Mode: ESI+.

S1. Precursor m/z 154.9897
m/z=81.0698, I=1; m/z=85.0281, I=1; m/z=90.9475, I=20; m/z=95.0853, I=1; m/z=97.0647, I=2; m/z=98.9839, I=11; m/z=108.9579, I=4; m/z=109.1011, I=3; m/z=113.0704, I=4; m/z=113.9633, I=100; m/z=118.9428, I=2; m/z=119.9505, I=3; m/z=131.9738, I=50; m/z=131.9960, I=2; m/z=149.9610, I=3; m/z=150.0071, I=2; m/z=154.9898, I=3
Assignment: Likely inorganic or metal-containing ion. Observed at 180 s.

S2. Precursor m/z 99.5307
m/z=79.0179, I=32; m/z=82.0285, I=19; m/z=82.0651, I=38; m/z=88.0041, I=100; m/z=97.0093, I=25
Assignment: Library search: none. No formula scored well. Observed at 180 s.

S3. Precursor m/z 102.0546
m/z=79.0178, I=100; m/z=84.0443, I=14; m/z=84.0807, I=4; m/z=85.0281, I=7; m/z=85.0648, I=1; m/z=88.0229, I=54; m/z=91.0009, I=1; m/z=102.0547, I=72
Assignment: Ion C4H8NO2+, likely [M+H]+ of C4H7NO2; structure open. Observed at 180 s.

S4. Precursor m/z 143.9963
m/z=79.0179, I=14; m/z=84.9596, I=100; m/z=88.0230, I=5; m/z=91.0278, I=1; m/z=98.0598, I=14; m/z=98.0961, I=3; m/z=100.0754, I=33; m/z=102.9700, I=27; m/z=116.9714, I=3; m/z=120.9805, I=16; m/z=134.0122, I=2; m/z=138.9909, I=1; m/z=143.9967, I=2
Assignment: Reads as calcium adduct ion (CaC3H6NO3+). Observed at 178 s.

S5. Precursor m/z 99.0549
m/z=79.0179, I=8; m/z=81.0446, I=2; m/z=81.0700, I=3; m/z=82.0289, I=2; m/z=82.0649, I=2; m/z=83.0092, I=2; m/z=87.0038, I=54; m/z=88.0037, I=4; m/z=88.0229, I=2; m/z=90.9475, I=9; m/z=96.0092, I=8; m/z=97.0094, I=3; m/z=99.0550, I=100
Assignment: The ion is C4H7N2O+. This scan alone may not settle the call. Observed at 176 s.

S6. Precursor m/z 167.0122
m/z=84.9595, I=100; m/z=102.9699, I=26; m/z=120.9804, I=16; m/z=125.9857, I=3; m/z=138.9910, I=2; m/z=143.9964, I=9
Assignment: Likely inorganic or metal-containing ion. Observed at 177 s.

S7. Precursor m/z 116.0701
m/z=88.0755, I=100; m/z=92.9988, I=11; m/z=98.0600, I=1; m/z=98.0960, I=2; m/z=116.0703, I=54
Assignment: Ion C5H10NO2+, likely [M+H]+ of C5H9NO2; structure open. Observed at 177 s.
Peaks: 88.0755 = C4H10NO+ loss of CO; 116.0703 = C5H10NO2+ precursor

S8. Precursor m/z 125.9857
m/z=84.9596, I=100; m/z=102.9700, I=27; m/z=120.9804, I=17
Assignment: Reads as calcium adduct ion (CaC3H4NO2+). Observed at 178 s.

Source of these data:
Sample origin: Homo sapiens
Acquired on: Q Exactive
Clinical group: no disease reported
Material: tooth powder
Extract: methanol-water (1:1)
Method: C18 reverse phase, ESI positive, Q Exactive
Data set: phase2 1000 teeth
Accession: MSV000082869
